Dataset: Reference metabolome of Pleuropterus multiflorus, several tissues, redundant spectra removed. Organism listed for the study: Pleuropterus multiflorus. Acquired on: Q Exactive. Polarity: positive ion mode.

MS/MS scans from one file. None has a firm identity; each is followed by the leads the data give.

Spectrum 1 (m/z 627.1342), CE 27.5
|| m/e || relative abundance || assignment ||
|| 89.0391 || 50 || C7H5+ ||
|| 117.0338 || 81 || C8H5O+ ||
|| 135.0442 || 150 || C8H7O2+ ||
|| 145.0285 || 118 || C9H5O2+ ||
|| 163.0390 || 999 || C9H7O3+ ||
|| 229.0497 || 22 ||  ||
|| 303.0499 || 500 || C15H11O7+ ||
|| 325.0918 || 69 || C15H17O8+ ||
Interpretation: Tentatively O=C(C=Cc1ccc(O)c(O)c1)OCC1OC(Oc2ccc(-c3oc4cc(O)cc(O)c4c(=O)c3O)cc2O)C(O)C(O)C1O or a related isomer (C30H26O15, [M+H]+). Likely class: Flavonoids. (p = 0.52)

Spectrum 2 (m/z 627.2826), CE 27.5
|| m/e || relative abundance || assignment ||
|| 67.0549 || 19 || C5H7+ ||
|| 79.0551 || 11 || C6H7+ ||
|| 81.0707 || 14 || C6H9+ ||
|| 93.0706 || 9 || C7H9+ ||
|| 393.2083 || 17 ||  ||
|| 405.1663 || 22 ||  ||
|| 407.1794 || 10 || C32H23+ ||
|| 407.2306 || 21 || C20H31N4O5+ ||
|| 419.1869 || 26 ||  ||
|| 420.1945 || 16 ||  ||
|| 421.2028 || 41 ||  ||
|| 423.2186 || 13 ||  ||
|| 433.2033 || 39 ||  ||
|| 434.2124 || 36 || C30H28NO2+ ||
|| 435.2202 || 53 ||  ||
|| 449.1960 || 67 || C27H29O6+ ||
|| 463.2091 || 27 || C26H29N3O5+• ||
|| 464.2213 || 14 ||  ||
|| 479.2051 || 18 ||  ||
|| 481.2240 || 25 || C29H29N4O3+ ||
|| 493.2249 || 15 ||  ||
|| 494.2338 || 20 || C32H32NO4+ ||
|| 495.2404 || 25 || C30H31N4O3+ ||
|| 507.2415 || 91 ||  ||
|| 539.2245 || 21 ||  ||
|| 549.2509 || 16 || C33H33N4O4+ (loss of C2H6O3) ||
|| 567.2612 || 204 || C33H35N4O5+ (loss of C2H4O2) ||
|| 627.2814 || 999 || precursor ||
Interpretation: Ion C35H39N4O7+, likely [M+H]+ of C35H38N4O7; structure open. Likely class: Tetrapyrroles and derivatives. (p = 0.80).
Chance of each structure for C35H38N4O7 [M+H]+: CCC1c2cc3[nH]c4c(c3C)C(=O)C(O)(C(=O)OC)c4c3nc(cc4[nH]c(cc(n2)C1C)c(C(C)=O)c4C)C(C)C3CCC(=O)O (29%) | CC(=O)c1c(C)c2[nH]c1=Cc1[nH]c(c(CCC(=O)O)c1C)C=c1[nH]c(c(CCC(=O)O)c1C)=Cc1[nH]c(c(C)c1CCC(=O)O)C=2 (in silico) (3%) | none of these (68%)

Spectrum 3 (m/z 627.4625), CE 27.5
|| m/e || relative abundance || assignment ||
|| 55.0552 || 474 || C4H7+ ||
|| 67.0551 || 999 || C5H7+ ||
|| 69.0707 || 362 || C5H9+ ||
|| 79.0549 || 853 || C6H7+ ||
|| 81.0707 || 910 || C6H9+ ||
|| 91.0549 || 856 || C7H7+ ||
|| 93.0706 || 672 || C7H9+ ||
|| 95.0862 || 737 || C7H11+ ||
|| 105.0705 || 970 || C8H9+ ||
|| 107.0858 || 364 || C8H11+ ||
|| 109.1016 || 362 || C8H13+ ||
|| 117.0704 || 343 || C9H9+ ||
|| 119.0858 || 562 || C9H11+ ||
|| 121.1017 || 267 || C9H13+ ||
|| 131.0859 || 584 || C10H11+ ||
|| 133.1014 || 557 || C10H13+ ||
|| 143.0852 || 327 || C11H11+ ||
|| 145.1015 || 579 || C11H13+ ||
|| 147.1172 || 262 || C11H15+ ||
|| 159.1169 || 194 || C12H15+ ||
|| 273.1852 || 272 || C18H25O2+ ||
|| 275.2011 || 910 || C18H27O2+ ||
|| 335.2582 || 645 || C21H35O3+ ||
|| 337.2747 || 469 || C21H37O3+ ||
|| 347.2228 || 196 || C21H31O4+ ||
|| 349.2360 || 184 ||  ||
|| 609.4508 || 734 || C39H61O5+ (loss of H2O) ||
|| 627.4645 || 225 || precursor ||
Interpretation: Ion formula probably C39H63O6+.

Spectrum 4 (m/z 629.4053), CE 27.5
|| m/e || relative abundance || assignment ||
|| 67.0551 || 430 || C5H7+ ||
|| 69.0344 || 203 || C4H5O+ ||
|| 79.0550 || 298 || C6H7+ ||
|| 81.0707 || 441 || C6H9+ ||
|| 91.0549 || 288 || C7H7+ ||
|| 93.0705 || 381 || C7H9+ ||
|| 95.0498 || 196 || C6H7O+ ||
|| 95.0862 || 329 || C7H11+ ||
|| 105.0705 || 418 || C8H9+ ||
|| 107.0862 || 370 || C8H11+ ||
|| 109.0653 || 999 || C7H9O+ ||
|| 109.1018 || 276 || C8H13+ ||
|| 119.0861 || 414 || C9H11+ ||
|| 121.1015 || 300 || C9H13+ ||
|| 123.0809 || 380 || C8H11O+ ||
|| 131.0860 || 332 || C10H11+ ||
|| 133.1016 || 387 || C10H13+ ||
|| 135.1170 || 198 || C10H15+ ||
|| 143.0856 || 199 || C11H11+ ||
|| 145.1012 || 298 || C11H13+ ||
|| 147.1173 || 198 || C11H15+ ||
|| 159.1172 || 268 || C12H15+ ||
|| 171.1168 || 207 || C13H15+ ||
|| 173.1329 || 214 || C13H17+ ||
|| 189.1277 || 367 || C13H17O+ ||
|| 191.1434 || 269 || C13H19O+ ||
|| 611.3915 || 234 ||  ||
|| 629.3992 || 210 || precursor ||
Interpretation: Ion formula probably C37H57O8+. (p = 0.78)

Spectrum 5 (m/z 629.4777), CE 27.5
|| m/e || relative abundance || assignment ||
|| 55.0552 || 291 || C4H7+ ||
|| 67.0551 || 969 || C5H7+ ||
|| 69.0707 || 285 || C5H9+ ||
|| 71.0864 || 470 || C5H11+ ||
|| 79.0549 || 812 || C6H7+ ||
|| 81.0706 || 992 || C6H9+ ||
|| 91.0549 || 517 || C7H7+ ||
|| 93.0705 || 874 || C7H9+ ||
|| 95.0862 || 705 || C7H11+ ||
|| 99.0811 || 253 || C6H11O+ ||
|| 105.0704 || 393 || C8H9+ ||
|| 107.0860 || 415 || C8H11+ ||
|| 109.1017 || 252 || C8H13+ ||
|| 117.0703 || 164 || C9H9+ ||
|| 119.0859 || 277 || C9H11+ ||
|| 121.1016 || 381 || C9H13+ ||
|| 131.0857 || 240 || C10H11+ ||
|| 133.1012 || 238 || C10H13+ ||
|| 135.1169 || 286 || C10H15+ ||
|| 147.1169 || 155 || C11H15+ ||
|| 149.1332 || 177 || C11H17+ ||
|| 179.1431 || 545 || C12H19O+ ||
|| 277.2169 || 497 || C18H29O2+ ||
|| 335.2580 || 592 || C21H35O3+ ||
|| 351.2522 || 381 || C21H35O4+ ||
|| 531.4053 || 439 || C33H55O5+ (loss of C6H10O) ||
|| 611.4656 || 999 || C39H63O5+ (loss of H2O) ||
|| 629.4761 || 352 || precursor ||
Interpretation: Ion formula probably C39H65O6+.

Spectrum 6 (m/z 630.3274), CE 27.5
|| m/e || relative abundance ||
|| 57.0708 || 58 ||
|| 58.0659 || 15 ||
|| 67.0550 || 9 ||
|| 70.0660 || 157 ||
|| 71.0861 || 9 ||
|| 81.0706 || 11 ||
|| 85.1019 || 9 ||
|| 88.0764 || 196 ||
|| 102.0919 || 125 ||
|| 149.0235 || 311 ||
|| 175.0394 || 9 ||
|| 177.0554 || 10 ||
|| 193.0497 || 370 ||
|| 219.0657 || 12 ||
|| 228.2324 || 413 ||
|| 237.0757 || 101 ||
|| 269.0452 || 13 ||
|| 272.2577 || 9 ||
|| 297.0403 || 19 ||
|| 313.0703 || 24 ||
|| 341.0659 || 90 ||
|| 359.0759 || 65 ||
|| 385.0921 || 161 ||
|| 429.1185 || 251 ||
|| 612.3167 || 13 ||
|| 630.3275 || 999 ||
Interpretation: Tentative formulas, best first: C34H48NO10+, score 0.79. Assuming C34H48NO10+: fragment formulas: 429.1185 C22H21O9+, 385.0921 C20H17O8+, 359.0759 C18H15O8+, 341.0659 C18H13O7+, 313.0703 C17H13O6+, 297.0403 C16H9O6+, 237.0757 C12H13O5+, 228.2324 C14H30NO+, 193.0497 C10H9O4+, 149.0235 C8H5O3+, 102.0919 C5H12NO+, 88.0764 C4H10NO+, 70.0660 C4H8N+, 57.0708 C4H9+. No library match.

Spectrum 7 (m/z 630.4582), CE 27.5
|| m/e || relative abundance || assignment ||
|| 55.0552 || 221 || C4H7+ ||
|| 67.0552 || 788 || C5H7+ ||
|| 69.0708 || 161 || C5H9+ ||
|| 71.0500 || 396 || C4H7O+ ||
|| 79.0550 || 449 || C6H7+ ||
|| 81.0707 || 999 || C6H9+ ||
|| 83.0864 || 163 || C6H11+ ||
|| 91.0550 || 427 || C7H7+ ||
|| 93.0705 || 436 || C7H9+ ||
|| 95.0861 || 295 || C7H11+ ||
|| 97.0655 || 131 || C6H9O+ ||
|| 105.0705 || 238 || C8H9+ ||
|| 107.0861 || 312 || C8H11+ ||
|| 109.1019 || 147 || C8H13+ ||
|| 121.1016 || 136 || C9H13+ ||
|| 123.1174 || 138 || C9H15+ ||
|| 131.0858 || 130 || C10H11+ ||
|| 133.1016 || 250 || C10H13+ ||
|| 149.1329 || 128 || C11H17+ ||
|| 151.1118 || 193 || C10H15O+ ||
|| 277.2170 || 122 || C18H29O2+ ||
|| 301.2006 || 194 || C16H29O5+ ||
|| 351.2538 || 154 || C21H35O4+ ||
|| 437.2906 || 167 ||  ||
|| 451.3064 || 204 ||  ||
|| 463.3072 || 143 ||  ||
|| 495.3319 || 882 ||  ||
|| 519.3699 || 350 || C31H51O6+ ||
Interpretation: Ion formula probably C34H64NO9+. (p = 0.63)

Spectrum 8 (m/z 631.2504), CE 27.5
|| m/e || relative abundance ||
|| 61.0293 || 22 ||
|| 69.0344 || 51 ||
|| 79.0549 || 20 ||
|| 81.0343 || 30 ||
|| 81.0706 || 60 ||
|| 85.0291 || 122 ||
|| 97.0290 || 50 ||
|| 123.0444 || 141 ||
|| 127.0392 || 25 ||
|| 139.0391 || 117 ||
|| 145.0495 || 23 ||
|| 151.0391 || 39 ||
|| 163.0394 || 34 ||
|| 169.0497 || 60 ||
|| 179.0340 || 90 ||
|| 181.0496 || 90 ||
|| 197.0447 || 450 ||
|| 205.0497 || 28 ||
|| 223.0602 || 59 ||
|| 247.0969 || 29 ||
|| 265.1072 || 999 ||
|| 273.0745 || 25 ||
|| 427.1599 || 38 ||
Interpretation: Small ions: 139.0391 C7H7O3+, 123.0444 C7H7O2+, 85.0291 C4H5O2+, 81.0706 C6H9+. Tentative formulas, best first: C34H40NaO10+, score 0.18; C31H39N2O12+, score 0.11. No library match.

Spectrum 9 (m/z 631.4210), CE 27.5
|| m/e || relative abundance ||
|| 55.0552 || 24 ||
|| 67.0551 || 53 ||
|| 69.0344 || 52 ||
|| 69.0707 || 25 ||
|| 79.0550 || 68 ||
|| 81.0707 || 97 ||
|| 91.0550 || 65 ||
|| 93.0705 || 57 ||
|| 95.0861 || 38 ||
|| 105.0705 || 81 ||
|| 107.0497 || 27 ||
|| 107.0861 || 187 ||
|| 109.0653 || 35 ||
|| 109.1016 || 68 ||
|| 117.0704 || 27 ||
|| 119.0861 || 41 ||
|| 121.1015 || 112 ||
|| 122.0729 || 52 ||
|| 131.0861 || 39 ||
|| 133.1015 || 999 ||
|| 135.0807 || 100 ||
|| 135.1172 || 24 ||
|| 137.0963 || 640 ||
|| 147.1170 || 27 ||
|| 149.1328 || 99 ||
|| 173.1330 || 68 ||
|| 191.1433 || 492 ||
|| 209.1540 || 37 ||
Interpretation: Tentative formulas, best first: C37H59O8+, score 0.74. Top candidate: [M+H]+ of C37H58O8. Assuming C37H59O8+: fragment formulas: 191.1433 C13H19O+, 173.1330 C13H17+, 149.1328 C11H17+, 137.0963 C9H13O+, 135.0807 C9H11O+, 133.1015 C10H13+, 121.1015 C9H13+, 119.0861 C9H11+, 109.1016 C8H13+, 107.0861 C8H11+, 105.0705 C8H9+, 93.0705 C7H9+, 91.0550 C7H7+, 81.0707 C6H9+, 79.0550 C6H7+, 69.0344 C4H5O+, 67.0551 C5H7+. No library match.

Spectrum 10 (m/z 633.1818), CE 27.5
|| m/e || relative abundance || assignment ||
|| 53.0394 || 39 ||  ||
|| 57.0344 || 76 || C3H5O+ ||
|| 69.0343 || 987 || C4H5O+ ||
|| 81.0342 || 161 || C5H5O+ ||
|| 85.0291 || 577 || C4H5O2+ ||
|| 97.0290 || 261 || C5H5O2+ ||
|| 99.0083 || 120 || C4H3O3+ ||
|| 99.0445 || 80 || C5H7O2+ ||
|| 107.0497 || 59 || C7H7O+ ||
|| 109.0288 || 337 || C6H5O2+ ||
|| 117.0188 || 62 || C4H5O4+ ||
|| 119.0495 || 53 || C8H7O+ ||
|| 127.0392 || 999 || C6H7O3+ ||
|| 137.0235 || 126 || C7H5O3+ ||
|| 145.0496 || 382 || C6H9O4+ ||
|| 147.0443 || 86 || C9H7O2+ ||
|| 225.0398 || 45 || C10H9O6+ ||
|| 229.0864 || 83 || C14H13O3+ ||
|| 235.0762 || 81 || C16H11O2+ ||
|| 243.0501 || 54 || C10H11O7+ ||
|| 253.0878 || 44 ||  ||
|| 261.0607 || 106 || C10H13O8+ ||
|| 263.0710 || 133 || C17H11O3+ ||
|| 281.0813 || 211 || C17H13O4+ ||
|| 291.0655 || 51 || C18H11O4+ ||
|| 299.0763 || 106 || C13H15O8+ ||
|| 309.0753 || 186 || C18H13O5+ ||
|| 405.1032 || 261 || C16H21O12+ ||
Interpretation: Ion formula probably C30H33O15+. (p = 0.88)

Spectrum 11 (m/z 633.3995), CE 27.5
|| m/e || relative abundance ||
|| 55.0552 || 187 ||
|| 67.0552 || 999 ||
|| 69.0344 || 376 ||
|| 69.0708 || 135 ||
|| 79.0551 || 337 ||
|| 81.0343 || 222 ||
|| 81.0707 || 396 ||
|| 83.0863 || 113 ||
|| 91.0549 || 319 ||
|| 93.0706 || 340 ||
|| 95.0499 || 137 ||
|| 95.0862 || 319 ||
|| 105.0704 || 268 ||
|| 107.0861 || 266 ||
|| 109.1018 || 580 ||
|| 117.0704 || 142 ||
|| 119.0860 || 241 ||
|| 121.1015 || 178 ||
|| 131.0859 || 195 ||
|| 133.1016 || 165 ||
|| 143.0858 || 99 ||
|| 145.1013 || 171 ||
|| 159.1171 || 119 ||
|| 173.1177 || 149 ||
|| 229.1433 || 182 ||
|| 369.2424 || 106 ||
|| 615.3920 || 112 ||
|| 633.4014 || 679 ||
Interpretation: Small ions: 173.1177 C9H17O3+, 159.1171 C12H15+, 145.1013 C11H13+, 143.0858 C11H11+, 133.1016 C10H13+, 131.0859 C10H11+, 121.1015 C9H13+, 119.0860 C9H11+, 117.0704 C9H9+, 109.1018 C8H13+, 107.0861 C8H11+, 105.0704 C8H9+, 95.0862 C7H11+, 95.0499 C6H7O+, 93.0706 C7H9+, 91.0549 C7H7+, 83.0863 C6H11+, 81.0707 C6H9+, 81.0343 C5H5O+, 79.0551 C6H7+. No confident formula. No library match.

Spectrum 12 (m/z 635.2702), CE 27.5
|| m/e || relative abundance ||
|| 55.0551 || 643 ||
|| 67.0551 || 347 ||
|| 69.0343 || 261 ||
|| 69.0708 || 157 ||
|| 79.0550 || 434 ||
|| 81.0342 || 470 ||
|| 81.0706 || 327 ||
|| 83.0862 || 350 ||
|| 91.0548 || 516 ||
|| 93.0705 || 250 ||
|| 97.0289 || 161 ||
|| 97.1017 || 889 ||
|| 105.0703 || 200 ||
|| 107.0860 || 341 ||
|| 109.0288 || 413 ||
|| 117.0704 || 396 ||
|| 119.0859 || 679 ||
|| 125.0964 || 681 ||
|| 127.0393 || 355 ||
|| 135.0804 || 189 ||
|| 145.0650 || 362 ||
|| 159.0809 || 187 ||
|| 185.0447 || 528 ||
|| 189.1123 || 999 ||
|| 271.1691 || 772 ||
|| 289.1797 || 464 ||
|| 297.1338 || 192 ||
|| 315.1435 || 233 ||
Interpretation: Tentative formulas, best first: C32H43O13+, score 0.53. Top candidate: [M+H]+ of C32H42O13. Assuming C32H43O13+: fragments: 315.1435 C15H23O7+, 297.1338 C15H21O6+, 289.1797 C18H25O3+, 271.1691 C18H23O2+, 189.1123 C9H17O4+, 185.0447 C8H9O5+, 159.0809 C11H11O+, 145.0650 C10H9O+, 135.0804 C9H11O+, 127.0393 C6H7O3+, 125.0964 C8H13O+, 119.0859 C9H11+, 117.0704 C9H9+, 109.0288 C6H5O2+, 107.0860 C8H11+, 105.0703 C8H9+, 97.1017 C7H13+, 97.0289 C5H5O2+, 93.0705 C7H9+, 91.0548 C7H7+, 83.0862 C6H11+, 81.0706 C6H9+, 81.0342 C5H5O+, 79.0550 C6H7+, 69.0708 C5H9+, 69.0343 C4H5O+, 67.0551 C5H7+, 55.0551 C4H7+. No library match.

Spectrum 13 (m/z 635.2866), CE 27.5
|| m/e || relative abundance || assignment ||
|| 81.0707 || 17 || C6H9+ ||
|| 403.1932 || 32 || C27H23N4+ ||
|| 405.2077 || 20 ||  ||
|| 417.2159 || 45 ||  ||
|| 419.2245 || 39 || C28H27N4+ ||
|| 429.1710 || 20 ||  ||
|| 430.1773 || 46 || C25H24N3O4+ ||
|| 431.1806 || 76 || C34H23+ ||
|| 432.1947 || 26 ||  ||
|| 433.2422 || 44 || C31H31NO+• ||
|| 444.1956 || 28 || C31H26NO2+ ||
|| 445.1996 || 134 || C26H27N3O4+• ||
|| 446.2077 || 45 || C26H28N3O4+ ||
|| 447.2183 || 29 ||  ||
|| 459.2198 || 65 || C30H27N4O+ ||
|| 460.2256 || 124 ||  ||
|| 461.2346 || 94 ||  ||
|| 473.2321 || 23 || C30H33O5+ ||
|| 505.2232 || 19 || C31H29N4O3+ ||
|| 519.2361 || 39 || C29H33N3O6+• ||
|| 531.2382 || 26 ||  ||
|| 546.2610 || 34 || C31H36N3O6+ (loss of C6H3N) ||
|| 547.2704 || 202 || C34H35N4O3+ (loss of C3H4O3) ||
|| 577.2457 || 30 || C34H33N4O5+ (loss of C3H6O) ||
|| 591.2606 || 37 || C35H35N4O5+ (loss of C2H4O) ||
|| 606.2836 || 118 || C36H38N4O5+• ||
|| 607.2916 || 244 || C36H39N4O5+ (loss of CO) ||
|| 635.2866 || 999 || precursor ||
Interpretation: Ion C37H39N4O6+, likely [M+H]+ of C37H38N4O6; structure open. (p = 0.76)

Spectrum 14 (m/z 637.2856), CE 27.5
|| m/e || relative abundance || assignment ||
|| 55.0552 || 183 || C4H7+ ||
|| 67.0551 || 688 || C5H7+ ||
|| 69.0344 || 279 || C4H5O+ ||
|| 69.0708 || 205 || C5H9+ ||
|| 79.0549 || 402 || C6H7+ ||
|| 81.0342 || 730 || C5H5O+ ||
|| 81.0706 || 679 || C6H9+ ||
|| 91.0549 || 654 || C7H7+ ||
|| 93.0705 || 460 || C7H9+ ||
|| 95.0497 || 158 || C6H7O+ ||
|| 95.0862 || 220 || C7H11+ ||
|| 97.0290 || 158 || C5H5O2+ ||
|| 105.0704 || 608 || C8H9+ ||
|| 107.0860 || 490 || C8H11+ ||
|| 109.0288 || 433 || C6H5O2+ ||
|| 109.1017 || 659 || C8H13+ ||
|| 119.0860 || 165 || C9H11+ ||
|| 127.0393 || 456 || C6H7O3+ ||
|| 131.0856 || 187 || C10H11+ ||
|| 133.1014 || 999 || C10H13+ ||
|| 151.1120 || 774 || C10H15O+ ||
|| 169.1225 || 300 || C10H17O2+ ||
|| 185.0447 || 522 || C8H9O5+ ||
|| 215.1277 || 201 || C11H19O4+ ||
|| 273.1853 || 283 || C18H25O2+ ||
|| 291.1954 || 393 || C18H27O3+ ||
|| 323.1492 || 196 || C17H23O6+ ||
|| 341.1597 || 327 || C17H25O7+ ||
Interpretation: Ion formula probably C32H45O13+. (p = 0.76)

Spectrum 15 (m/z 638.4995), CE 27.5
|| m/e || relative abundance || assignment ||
|| 55.0552 || 418 || C4H7+ ||
|| 57.0344 || 114 || C3H5O+ ||
|| 57.0709 || 166 || C4H9+ ||
|| 67.0552 || 383 || C5H7+ ||
|| 69.0708 || 554 || C5H9+ ||
|| 79.0550 || 341 || C6H7+ ||
|| 81.0707 || 439 || C6H9+ ||
|| 83.0863 || 415 || C6H11+ ||
|| 91.0549 || 245 || C7H7+ ||
|| 93.0706 || 344 || C7H9+ ||
|| 95.0862 || 225 || C7H11+ ||
|| 97.0653 || 99 || C6H9O+ ||
|| 97.1019 || 257 || C7H13+ ||
|| 105.0705 || 214 || C8H9+ ||
|| 107.0861 || 216 || C8H11+ ||
|| 117.0704 || 105 || C9H9+ ||
|| 119.0860 || 141 || C9H11+ ||
|| 121.1017 || 124 || C9H13+ ||
|| 131.0859 || 130 || C10H11+ ||
|| 133.1015 || 124 || C10H13+ ||
|| 135.1170 || 113 || C10H15+ ||
|| 269.1754 || 125 || C15H25O4+ ||
|| 275.2009 || 228 || C18H27O2+ ||
|| 311.2584 || 686 || C19H35O3+ ||
|| 349.2380 || 206 || C21H33O4+ ||
|| 491.3741 || 309 || C30H51O5+ ||
|| 505.3895 || 999 || C31H53O5+ ||
|| 585.4514 || 195 || C37H61O5+ (loss of 2 H2O + NH3) ||
Interpretation: Ion formula probably C37H68NO7+.

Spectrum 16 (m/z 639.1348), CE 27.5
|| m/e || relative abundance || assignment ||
|| 89.0392 || 111 || C7H5+ ||
|| 117.0339 || 285 || C8H5O+ ||
|| 134.0364 || 24 ||  ||
|| 145.0285 || 639 || C9H5O2+ ||
|| 149.0599 || 90 || C9H9O2+ ||
|| 162.0677 || 29 ||  ||
|| 177.0548 || 999 || C10H9O3+ ||
|| 232.0731 || 25 ||  ||
|| 260.0681 || 185 || C14H12O5+• ||
|| 287.0551 || 281 || C15H11O6+ ||
|| 353.0869 || 79 || C16H17O9+ ||
Interpretation: Ion C31H27O15+, likely [M+H]+ of C31H26O15; structure open. Likely class: Flavonoids. (p = 0.86).
Chance of each structure for C31H26O15 [M+H]+: Scutellarein 7-glucuronide-6-ferulate, COc1cc(C=CC(=O)Oc2c(OC3OC(C(=O)O)C(O)C(O)C3O)cc3oc(-c4ccc(O)cc4)cc(=O)c3c2O)ccc1O (30%) | COc1cc(C=CC(=O)OC2C(Oc3c(-c4ccc(O)cc4)oc4cc(O)cc(O)c4c3=O)OC(C(=O)O)C(O)C2O)ccc1O (in silico) (3%) | none of these (67%)

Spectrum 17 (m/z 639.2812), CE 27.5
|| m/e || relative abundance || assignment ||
|| 67.0550 || 28 || C5H7+ ||
|| 79.0549 || 18 || C6H7+ ||
|| 91.0547 || 19 || C7H7+ ||
|| 93.0705 || 19 || C7H9+ ||
|| 119.0858 || 20 || C9H11+ ||
|| 407.1852 || 35 || C25H27O5+ ||
|| 421.2044 || 78 ||  ||
|| 422.2100 || 18 ||  ||
|| 435.1821 || 26 ||  ||
|| 436.2269 || 47 || C30H30NO2+ ||
|| 449.1961 || 114 ||  ||
|| 450.2029 || 43 || C25H28N3O5+ ||
|| 463.2159 || 64 ||  ||
|| 464.2209 || 116 ||  ||
|| 465.2281 || 21 ||  ||
|| 475.2130 || 20 ||  ||
|| 477.1826 || 26 || C30H25N2O4+ ||
|| 478.1999 || 29 ||  ||
|| 535.2390 || 27 ||  ||
|| 536.2433 || 23 || C34H34NO5+ ||
|| 550.2594 || 24 || C35H36NO5+ (loss of CH3N3O2) ||
|| 551.2664 || 58 || C33H35N4O4+ (loss of C3H4O3) ||
|| 561.2482 || 26 ||  ||
|| 564.2369 || 87 ||  ||
|| 579.2607 || 343 || C34H35N4O5+ (loss of C2H4O2) ||
|| 621.2718 || 17 || C36H37N4O6+ (loss of H2O) ||
|| 624.2593 || 20 ||  ||
|| 639.2814 || 999 || precursor ||
Interpretation: Ion C36H39N4O7+, likely [M+H]+ of C36H38N4O7; structure open. Likely class: Tetrapyrroles and derivatives. (p = 0.78)

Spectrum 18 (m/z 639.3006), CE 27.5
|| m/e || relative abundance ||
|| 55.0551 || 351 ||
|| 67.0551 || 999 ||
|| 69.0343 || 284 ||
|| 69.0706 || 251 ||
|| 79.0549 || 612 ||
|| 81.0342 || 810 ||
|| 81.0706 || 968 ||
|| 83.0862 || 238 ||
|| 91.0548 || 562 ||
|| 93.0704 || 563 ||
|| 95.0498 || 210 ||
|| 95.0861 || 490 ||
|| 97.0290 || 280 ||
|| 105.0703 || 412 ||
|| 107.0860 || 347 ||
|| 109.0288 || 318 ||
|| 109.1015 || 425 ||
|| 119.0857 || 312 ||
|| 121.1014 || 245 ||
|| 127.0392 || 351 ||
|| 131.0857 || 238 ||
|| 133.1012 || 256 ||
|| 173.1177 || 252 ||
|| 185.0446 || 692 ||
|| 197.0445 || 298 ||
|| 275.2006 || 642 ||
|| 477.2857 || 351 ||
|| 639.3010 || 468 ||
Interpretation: Small ions: 173.1177 C9H17O3+, 133.1012 C10H13+, 131.0857 C10H11+, 127.0392 C6H7O3+, 121.1014 C9H13+, 119.0857 C9H11+, 109.1015 C8H13+, 109.0288 C6H5O2+, 107.0860 C8H11+, 105.0703 C8H9+, 97.0290 C5H5O2+, 95.0861 C7H11+, 95.0498 C6H7O+, 93.0704 C7H9+, 91.0548 C7H7+, 83.0862 C6H11+, 81.0706 C6H9+, 81.0342 C5H5O+, 79.0549 C6H7+, 69.0706 C5H9+, 69.0343 C4H5O+. No confident formula. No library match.

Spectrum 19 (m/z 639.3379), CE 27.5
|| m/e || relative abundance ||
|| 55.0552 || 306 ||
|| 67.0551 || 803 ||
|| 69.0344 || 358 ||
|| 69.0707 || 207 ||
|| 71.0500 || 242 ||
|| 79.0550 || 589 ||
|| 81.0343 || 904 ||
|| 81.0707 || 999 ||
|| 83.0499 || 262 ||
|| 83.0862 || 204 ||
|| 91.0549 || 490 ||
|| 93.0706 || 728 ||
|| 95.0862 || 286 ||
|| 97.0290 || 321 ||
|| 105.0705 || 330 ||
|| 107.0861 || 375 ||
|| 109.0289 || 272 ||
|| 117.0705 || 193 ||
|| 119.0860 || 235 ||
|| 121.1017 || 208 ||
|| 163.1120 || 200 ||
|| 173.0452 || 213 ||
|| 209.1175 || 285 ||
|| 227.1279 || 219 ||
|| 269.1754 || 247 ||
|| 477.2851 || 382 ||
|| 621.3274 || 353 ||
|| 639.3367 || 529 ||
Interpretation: Precursor loses H2O to 621.3274, C6H10O5 to 477.2851. Small ions: 163.1120 C11H15O+, 121.1017 C9H13+, 119.0860 C9H11+, 117.0705 C9H9+, 109.0289 C6H5O2+, 107.0861 C8H11+, 105.0705 C8H9+, 97.0290 C5H5O2+, 95.0862 C7H11+, 93.0706 C7H9+, 91.0549 C7H7+, 83.0862 C6H11+, 83.0499 C5H7O+, 81.0707 C6H9+, 81.0343 C5H5O+, 79.0550 C6H7+, 71.0500 C4H7O+, 69.0707 C5H9+. No confident formula. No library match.
